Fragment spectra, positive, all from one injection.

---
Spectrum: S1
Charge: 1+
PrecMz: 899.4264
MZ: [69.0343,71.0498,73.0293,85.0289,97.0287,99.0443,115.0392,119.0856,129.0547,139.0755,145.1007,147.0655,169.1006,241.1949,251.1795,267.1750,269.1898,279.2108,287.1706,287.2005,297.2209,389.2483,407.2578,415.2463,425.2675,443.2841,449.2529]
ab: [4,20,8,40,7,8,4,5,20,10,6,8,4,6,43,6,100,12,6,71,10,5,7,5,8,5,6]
ion: ["C4H5O+","C4H7O+","C3H5O2+","C4H5O2+","C5H5O2+","C5H7O2+","C5H7O3+","C9H11+","C6H9O3+","C8H11O2+","C11H13+","C6H11O4+","C13H13+","C18H25+","C19H23+","C19H23O+","C19H25O+","C21H27+",null,"C19H27O2+","C21H29O+","C27H33O2+","C27H35O3+","C25H35O5+","C27H37O4+","C20H43O10+","C25H37O7+"]
Result: Tentative composition C44H67O19+. RT = 334 s

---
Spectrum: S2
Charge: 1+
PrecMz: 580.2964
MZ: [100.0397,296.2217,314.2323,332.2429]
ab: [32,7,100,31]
ion: [null,"C17H30NO3+","C17H32NO4+","C17H34NO5+"]
Result: Tentative composition C26H46NO13+. RT = 332 s

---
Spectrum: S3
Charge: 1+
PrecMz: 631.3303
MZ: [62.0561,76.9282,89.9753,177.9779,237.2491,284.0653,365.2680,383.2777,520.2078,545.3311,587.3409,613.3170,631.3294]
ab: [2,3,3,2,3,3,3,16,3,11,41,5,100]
ion: [null,null,null,null,null,null,"C22H37O4+",null,null,null,"C28H52NaO11+","C29H50NaO12+","C29H52NaO13+ precursor"]
Result: Likely formula C29H52O13 ([M+Na]+, ion C29H52NaO13+). RT = 332 s

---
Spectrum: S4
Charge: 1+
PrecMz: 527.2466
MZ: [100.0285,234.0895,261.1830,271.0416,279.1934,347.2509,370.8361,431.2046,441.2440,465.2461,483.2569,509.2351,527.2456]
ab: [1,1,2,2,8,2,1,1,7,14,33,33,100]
ion: [null,null,"C15H26NaO2+","C9H12NaO8+","C15H28NaO3+",null,null,null,"C21H38NaO8+","C23H38NaO8+","C23H40NaO9+","C24H38NaO10+","C24H40NaO11+ precursor"]
Result: Likely formula C24H40O11 ([M+Na]+, ion C24H40NaO11+). RT = 332 s

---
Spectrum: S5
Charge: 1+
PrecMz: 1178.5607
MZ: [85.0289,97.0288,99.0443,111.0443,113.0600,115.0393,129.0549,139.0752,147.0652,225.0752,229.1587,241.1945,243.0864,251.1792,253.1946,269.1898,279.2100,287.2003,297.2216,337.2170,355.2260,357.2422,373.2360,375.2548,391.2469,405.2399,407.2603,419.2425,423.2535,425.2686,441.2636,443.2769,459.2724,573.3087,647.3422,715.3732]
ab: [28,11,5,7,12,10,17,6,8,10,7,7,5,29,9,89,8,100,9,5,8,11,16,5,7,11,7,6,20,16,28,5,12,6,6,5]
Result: Ion formula C56H89O26+; adduct and structure open. Likely class: Steroids and steroid derivatives. The selected precursor is its M+1 isotope peak. RT = 330 s

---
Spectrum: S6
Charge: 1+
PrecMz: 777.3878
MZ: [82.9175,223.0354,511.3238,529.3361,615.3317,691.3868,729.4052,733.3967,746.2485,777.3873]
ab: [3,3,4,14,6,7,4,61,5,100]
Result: Neutral losses: CO2 to 733.3967, C3H2O3 to 691.3868. RT = 331 s

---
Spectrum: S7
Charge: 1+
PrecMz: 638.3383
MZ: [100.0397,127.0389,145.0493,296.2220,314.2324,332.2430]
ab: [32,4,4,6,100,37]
ion: ["C4H6NO2+","C6H7O3+","C6H9O4+","C17H30NO3+","C17H32NO4+","C17H34NO5+"]
Result: Tentative composition C29H52NO14+. RT = 332 s

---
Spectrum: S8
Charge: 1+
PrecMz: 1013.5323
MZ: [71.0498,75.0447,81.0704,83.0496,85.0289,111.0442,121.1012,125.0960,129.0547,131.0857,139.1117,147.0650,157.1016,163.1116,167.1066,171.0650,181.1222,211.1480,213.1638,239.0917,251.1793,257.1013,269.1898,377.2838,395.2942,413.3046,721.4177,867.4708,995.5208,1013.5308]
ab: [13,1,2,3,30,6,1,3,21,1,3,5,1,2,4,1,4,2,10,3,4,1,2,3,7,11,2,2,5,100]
ion: ["C4H7O+","C3H7O2+","C6H9+","C5H7O+","C4H5O2+","C6H7O2+","C9H13+","C8H13O+","C6H9O3+","C10H11+","C9H15O+","C6H11O4+","C12H13+","C11H15O+","C10H15O2+","C8H11O4+","C11H17O2+","C16H19+","C16H21+","C12H15O5+","C19H23+","C12H17O6+","C19H25O+","C27H37O+","C27H39O2+","C27H41O3+","C39H61O12+","C45H71O16+","C51H79O19+","C51H81O20+ precursor"]
Result: [M+H-H2O]+ of C51H82O21; a weak lead is CC1CCC2(OC1)OC1CC3C4CC=C5CC(OC6OC(CO)C(O)C(O)C6OC6OC(C)C(OC7OC(C)C(OC8OC(C)C(O)C(O)C8O)C(O)C7O)C(O)C6O)CCC5(C)C4CCC3(C)C1(O)C2C or something close to it. Likely class: Steroids and steroid derivatives. RT = 333 s

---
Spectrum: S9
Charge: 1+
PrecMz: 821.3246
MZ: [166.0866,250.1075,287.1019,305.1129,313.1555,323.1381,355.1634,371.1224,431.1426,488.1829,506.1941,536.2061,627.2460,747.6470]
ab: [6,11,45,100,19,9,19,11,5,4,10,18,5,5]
ion: ["C9H12NO2+","C13H16NO4+","C15H15N2O4+","C15H17N2O5+","C18H21N2O3+","C19H19N2O3+","C17H25NO7+•","C19H19N2O6+",null,null,null,"C33H30NO6+",null,null]
Result: Likely formula C41H48N4O14 ([M+H]+, ion C41H49N4O14+). Likely class: Tetrapyrroles and derivatives. This scan alone may not settle the call. RT = 333 s.
Chance of each structure: COC(=O)C1C(=O)c2c([nH]c(Cc3[nH]c(C=O)c(C)c3CCOC3OC(CO)C(O)C(O)C3O)c2C)C1c1[nH]c(C=C2NC(=O)C(C3CO3)=C2C)c(C)c1CCC(=O)O as [M+H]+ (in silico): 0.08; Ep-PxB-2, COC(=O)C1C(=O)c2c([nH]c(Cc3[nH]c(C=O)c(C)c3CCOC3OC(CO)C(O)C(O)C3O)c2C)C1c1[nH]c(C=C2NC(=O)C(C(O)CO)=C2C)c(C)c1CCC(=O)O as [M+H-H2O]+: 0.03; none of these: 0.89

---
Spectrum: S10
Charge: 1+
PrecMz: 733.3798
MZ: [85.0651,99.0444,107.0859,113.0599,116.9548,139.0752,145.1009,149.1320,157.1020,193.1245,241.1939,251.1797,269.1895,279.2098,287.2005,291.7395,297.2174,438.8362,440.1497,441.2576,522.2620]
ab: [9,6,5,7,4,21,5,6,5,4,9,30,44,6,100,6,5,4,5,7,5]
ion: ["C5H9O+","C5H7O2+","C8H11+","C6H9O2+",null,"C8H11O2+","C11H13+","C11H17+","C12H13+",null,null,"C19H23+","C19H25O+","C21H27+","C19H27O2+",null,null,null,null,null,null]
Result: Tentative composition C39H57O13+. RT = 334 s

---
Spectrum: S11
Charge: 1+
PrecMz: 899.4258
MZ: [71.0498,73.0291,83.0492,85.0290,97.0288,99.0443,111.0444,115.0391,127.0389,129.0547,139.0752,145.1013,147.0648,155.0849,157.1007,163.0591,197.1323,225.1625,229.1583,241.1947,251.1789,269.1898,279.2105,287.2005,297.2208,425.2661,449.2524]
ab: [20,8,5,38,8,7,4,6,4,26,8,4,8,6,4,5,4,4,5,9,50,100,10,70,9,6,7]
ion: ["C4H7O+","C3H5O2+","C5H7O+","C4H5O2+","C5H5O2+","C5H7O2+","C6H7O2+","C5H7O3+","C6H7O3+","C6H9O3+","C8H11O2+","C11H13+","C6H11O4+","C12H11+","C12H13+","C6H11O5+","C15H17+",null,"C16H21O+","C18H25+","C19H23+","C19H25O+","C21H27+","C19H27O2+","C21H29O+",null,"C25H37O7+"]
Result: Tentative composition C44H67O19+. RT = 333 s

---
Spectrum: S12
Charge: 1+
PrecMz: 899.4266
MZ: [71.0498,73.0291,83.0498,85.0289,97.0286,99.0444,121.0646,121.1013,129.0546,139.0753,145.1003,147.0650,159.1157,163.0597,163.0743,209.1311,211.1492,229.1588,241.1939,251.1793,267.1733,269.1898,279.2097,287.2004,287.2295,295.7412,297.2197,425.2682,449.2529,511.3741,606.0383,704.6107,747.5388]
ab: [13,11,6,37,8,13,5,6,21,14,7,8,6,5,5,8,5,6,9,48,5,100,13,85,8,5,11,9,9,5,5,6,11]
ion: ["C4H7O+","C3H5O2+","C5H7O+","C4H5O2+","C5H5O2+","C5H7O2+","C8H9O+","C9H13+","C6H9O3+","C8H11O2+","C11H13+","C6H11O4+",null,"C6H11O5+",null,null,null,"C16H21O+",null,"C19H23+","C19H23O+","C19H25O+","C21H27+","C19H27O2+",null,null,null,"C27H37O4+","C25H37O7+",null,null,null,null]
Result: Tentative composition C44H67O19+. RT = 335 s

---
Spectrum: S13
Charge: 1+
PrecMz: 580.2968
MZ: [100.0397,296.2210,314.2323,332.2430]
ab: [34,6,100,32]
ion: [null,"C17H30NO3+","C17H32NO4+","C17H34NO5+"]
Result: Tentative composition C26H46NO13+. RT = 333 s

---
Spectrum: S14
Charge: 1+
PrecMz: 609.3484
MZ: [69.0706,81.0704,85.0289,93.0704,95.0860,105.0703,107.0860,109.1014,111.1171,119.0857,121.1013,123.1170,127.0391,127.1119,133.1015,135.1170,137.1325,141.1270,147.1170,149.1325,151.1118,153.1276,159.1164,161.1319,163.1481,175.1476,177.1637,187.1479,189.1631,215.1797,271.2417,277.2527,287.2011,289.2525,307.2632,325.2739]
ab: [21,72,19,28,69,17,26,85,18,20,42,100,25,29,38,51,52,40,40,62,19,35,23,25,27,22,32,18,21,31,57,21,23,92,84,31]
ion: ["C5H9+","C6H9+","C4H5O2+","C7H9+","C7H11+","C8H9+","C8H11+","C8H13+","C8H15+","C9H11+","C9H13+","C9H15+","C6H7O3+","C8H15O+","C10H13+","C10H15+","C10H17+","C9H17O+","C11H15+","C11H17+","C10H15O+","C10H17O+","C12H15+","C12H17+","C12H19+","C13H19+","C13H21+","C14H19+","C14H21+","C16H23+","C20H31+","C19H33O+","C19H27O2+","C20H33O+","C20H35O2+","C20H37O3+"]
Result: Likely formula C29H52O13 ([M+H]+, ion C29H53O13+). RT = 330 s

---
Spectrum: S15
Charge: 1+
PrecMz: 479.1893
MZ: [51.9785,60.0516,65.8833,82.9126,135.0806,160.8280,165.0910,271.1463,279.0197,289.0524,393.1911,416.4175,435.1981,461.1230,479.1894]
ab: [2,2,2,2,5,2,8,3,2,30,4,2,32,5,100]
ion: [null,null,null,null,"C9H11O+",null,"C10H13O2+",null,null,"C9H14NaO9+","C21H29O7+",null,"C21H32NaO8+",null,"C22H32NaO10+ precursor"]
Result: Likely formula C22H32O10 ([M+Na]+, ion C22H32NaO10+). This scan alone may not settle the call. RT = 333 s.
Chance of each structure for C22H32O10 [M+Na]+: CC1=CC(=O)CC(C)(C)C1C=CC(C)OC1OC(COC(=O)CC(=O)O)C(O)C(O)C1O (in silico): 0.13; none of these: 0.87

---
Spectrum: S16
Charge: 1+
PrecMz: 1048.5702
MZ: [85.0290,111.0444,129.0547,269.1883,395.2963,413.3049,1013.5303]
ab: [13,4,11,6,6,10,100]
ion: ["C4H5O2+","C6H7O2+","C6H9O3+",null,null,"C27H41O3+","C51H81O20+"]
Result: Likely Pseudoprotodioscin, CC1=C(CCC(C)COC2OC(CO)C(O)C(O)C2O)OC2CC3C4CC=C5CC(OC6OC(CO)C(OC7OC(C)C(O)C(O)C7O)C(O)C6OC6OC(C)C(O)C(O)C6O)CCC5(C)C4CCC3(C)C12 or a close isomer (C51H82O21, [M+NH4]+). Likely class: Steroids and steroid derivatives. This scan alone may not settle the call. RT = 334 s.
Chance of each structure for C51H82O21 [M+NH4]+: Pseudoprotodioscin, CC1=C(CCC(C)COC2OC(CO)C(O)C(O)C2O)OC2CC3C4CC=C5CC(OC6OC(CO)C(OC7OC(C)C(O)C(O)C7O)C(O)C6OC6OC(C)C(O)C(O)C6O)CCC5(C)C4CCC3(C)C12: 0.17; CC1=C(CCC(C)COC2OC(CO)C(O)C(O)C2O)OC2CC3C4CC=C5CC(OC6OC(CO)C(O)C(OC7OC(C)C(O)C(O)C7O)C6OC6OC(C)C(O)C(O)C6O)CCC5(C)C4CCC3(C)C12: 0.06; CC1=C(CCC(C)COC2C(O)OC(CO)C(O)C2O)OC2CC3C4CC=C5CC(OC6OC(CO)C(OC7OC(C)C(O)C(O)C7O)C(O)C6OC6OC(C)C(O)C(O)C6O)CCC5(C)C4CCC3(C)C12: 0.04; none of these: 0.73

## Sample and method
Species: Arisaema triphyllum
Instrument: Orbitrap Fusion
Sample: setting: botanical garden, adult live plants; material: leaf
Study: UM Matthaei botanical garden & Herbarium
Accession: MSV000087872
